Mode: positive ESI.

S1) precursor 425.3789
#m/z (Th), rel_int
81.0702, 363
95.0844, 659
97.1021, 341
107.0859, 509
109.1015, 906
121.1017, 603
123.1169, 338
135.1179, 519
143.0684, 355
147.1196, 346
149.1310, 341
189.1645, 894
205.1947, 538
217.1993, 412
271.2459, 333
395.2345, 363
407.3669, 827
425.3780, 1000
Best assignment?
Composition C30H49O+; not identified further. Observed at 477 s.

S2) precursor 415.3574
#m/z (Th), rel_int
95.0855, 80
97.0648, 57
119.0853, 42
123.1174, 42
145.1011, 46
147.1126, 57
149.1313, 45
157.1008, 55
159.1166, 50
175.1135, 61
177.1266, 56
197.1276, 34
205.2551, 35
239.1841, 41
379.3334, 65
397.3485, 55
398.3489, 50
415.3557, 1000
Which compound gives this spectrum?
Composition C28H47O2+; not identified further. Observed at 485 s.

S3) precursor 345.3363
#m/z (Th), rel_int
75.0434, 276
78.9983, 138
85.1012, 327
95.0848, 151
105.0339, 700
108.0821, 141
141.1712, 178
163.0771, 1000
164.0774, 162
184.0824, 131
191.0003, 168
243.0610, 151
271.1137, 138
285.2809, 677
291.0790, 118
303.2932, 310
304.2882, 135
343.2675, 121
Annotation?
Ion formula probably C21H45O3+. Some main peaks are unassigned, so the spectrum may be mixed. Observed at 476 s.

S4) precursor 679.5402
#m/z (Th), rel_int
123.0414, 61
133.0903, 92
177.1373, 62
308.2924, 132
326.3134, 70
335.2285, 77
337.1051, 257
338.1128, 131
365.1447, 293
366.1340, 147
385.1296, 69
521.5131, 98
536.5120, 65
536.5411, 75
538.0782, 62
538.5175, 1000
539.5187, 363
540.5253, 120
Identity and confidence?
Ion formula probably C36H76N2O7P+. Observed at 485 s.

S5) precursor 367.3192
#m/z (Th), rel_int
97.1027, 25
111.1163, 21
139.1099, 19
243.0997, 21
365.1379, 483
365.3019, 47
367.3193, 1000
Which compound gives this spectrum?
Ion formula probably C21H44NaO3+. This ion alone may not settle the call. Observed at 474 s.

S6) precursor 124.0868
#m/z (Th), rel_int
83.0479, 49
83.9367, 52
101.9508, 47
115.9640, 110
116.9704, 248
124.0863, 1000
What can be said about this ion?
Ion formula probably C6H10N3+. Observed at 484 s.

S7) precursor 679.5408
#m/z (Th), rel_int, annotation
83.0842, 63, 
108.0847, 44, 
235.1730, 62, 
252.2666, 51, 
277.2190, 63, 
294.2756, 69, 
308.2936, 51, 
312.2899, 94, C19H38NO2+
326.2959, 51, 
337.1030, 124, 
338.1091, 46, 
365.1362, 399, 
366.1419, 53, 
520.5099, 54, C34H66NO2+
537.5513, 55, 
538.3071, 55, 
538.5216, 1000, C34H68NO3+
539.5242, 242, 
What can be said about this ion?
A weak lead: PE-Cer 34:0;O3, C36H75N2O7P, [M+H]+. Observed at 486 s.

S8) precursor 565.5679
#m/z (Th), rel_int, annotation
81.0697, 73, C6H9+
137.1094, 46, 
153.0916, 54, C9H13O2+
162.1198, 46, 
262.2591, 54, 
281.2967, 288, 
282.2199, 49, 
282.2791, 1000, C18H36NO+
283.2835, 230, 
299.3047, 225, C18H39N2O+
309.3292, 213, 
310.3096, 727, C20H40NO+
311.3138, 121, 
327.3372, 121, C20H43N2O+
328.3401, 218, 
404.2344, 47, 
563.4240, 77, 
565.5643, 368, precursor
What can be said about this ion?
C36H73N2O2+; most likely C36H72N2O2 as [M+H]+. No structure assigned. Observed at 481 s.
Ranked candidates for C36H72N2O2 [M+H]+: N-[2-(hexadecanoylamino)ethyl]octadecanamide, CCCCCCCCCCCCCCCCCC(=O)NCCNC(=O)CCCCCCCCCCCCCCC 0.21; N-[4-(hexadecanoylamino)butyl]hexadecanamide, CCCCCCCCCCCCCCCC(=O)NCCCCNC(=O)CCCCCCCCCCCCCCC 0.09; something else 0.70

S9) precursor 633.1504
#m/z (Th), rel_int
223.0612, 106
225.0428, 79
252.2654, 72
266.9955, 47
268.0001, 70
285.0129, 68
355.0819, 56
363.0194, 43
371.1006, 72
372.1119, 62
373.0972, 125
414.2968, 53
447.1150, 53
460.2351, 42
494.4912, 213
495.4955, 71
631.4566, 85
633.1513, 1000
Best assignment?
No confident formula. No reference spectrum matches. Observed at 476 s.

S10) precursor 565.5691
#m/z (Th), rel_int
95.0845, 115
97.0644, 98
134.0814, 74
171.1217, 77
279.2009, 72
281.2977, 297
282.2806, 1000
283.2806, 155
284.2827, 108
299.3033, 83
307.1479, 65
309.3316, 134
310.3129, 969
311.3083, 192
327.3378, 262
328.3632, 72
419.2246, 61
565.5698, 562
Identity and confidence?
Composition C36H73N2O2+; not identified further. A better scan would help confirm this. Observed at 480 s.

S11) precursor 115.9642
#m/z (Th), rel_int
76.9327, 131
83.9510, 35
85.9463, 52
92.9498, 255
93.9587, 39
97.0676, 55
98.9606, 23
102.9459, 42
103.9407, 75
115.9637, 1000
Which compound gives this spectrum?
Reads as inorganic or metal-containing ion. A better scan would help confirm this. Observed at 486 s.

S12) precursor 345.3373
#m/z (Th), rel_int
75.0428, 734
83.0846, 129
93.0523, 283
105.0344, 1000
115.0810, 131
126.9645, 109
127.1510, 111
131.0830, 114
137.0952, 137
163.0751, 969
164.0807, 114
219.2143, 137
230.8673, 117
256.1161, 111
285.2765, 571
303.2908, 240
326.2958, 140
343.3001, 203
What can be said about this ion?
Ion formula probably C21H45O3+. A better scan would help confirm this. Observed at 475 s.

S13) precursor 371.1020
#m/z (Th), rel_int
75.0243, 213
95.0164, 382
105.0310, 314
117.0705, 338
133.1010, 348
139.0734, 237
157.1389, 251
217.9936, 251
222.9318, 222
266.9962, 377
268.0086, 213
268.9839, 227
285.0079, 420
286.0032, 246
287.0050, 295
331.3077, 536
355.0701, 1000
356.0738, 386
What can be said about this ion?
By mass alone: 133.1010 C10H13+, 117.0705 C9H9+. No confident formula. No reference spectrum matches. Observed at 478 s.

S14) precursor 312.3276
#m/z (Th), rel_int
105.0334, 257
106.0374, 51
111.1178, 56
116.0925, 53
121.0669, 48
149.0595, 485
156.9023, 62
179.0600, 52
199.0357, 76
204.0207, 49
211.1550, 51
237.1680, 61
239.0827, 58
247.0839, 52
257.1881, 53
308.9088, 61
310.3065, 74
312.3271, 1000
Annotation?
Ion formula probably C20H42NO+. A better scan would help confirm this. Observed at 472 s.

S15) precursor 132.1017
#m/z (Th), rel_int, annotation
86.0960, 1000, C5H12N+ (CH2O2 lost)
87.1022, 74, 
88.0031, 86, 
97.0105, 323, 
97.9963, 69, 
106.0164, 107, 
115.9630, 294, 
118.9685, 69, 
119.9590, 50, 
121.0206, 76, 
Which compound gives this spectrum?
Tentatively Leucine, CC(C)CC(N)C(=O)O or a related isomer (C6H13NO2, [M+H]+). Observed at 482 s.
Ranked candidates for C6H13NO2 [M+H]+: Leucine, CC(C)CC(N)C(=O)O 0.52; Isoleucine, CCC(C)C(N)C(=O)O 0.07; something else 0.41

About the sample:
Species: Homo sapiens
Mass spectrometer: maXis
Sample metadata: material: stool; treatment: antibiotic use within <6 months; clinical group: vaginal birth; extract: 90% EtOH
Data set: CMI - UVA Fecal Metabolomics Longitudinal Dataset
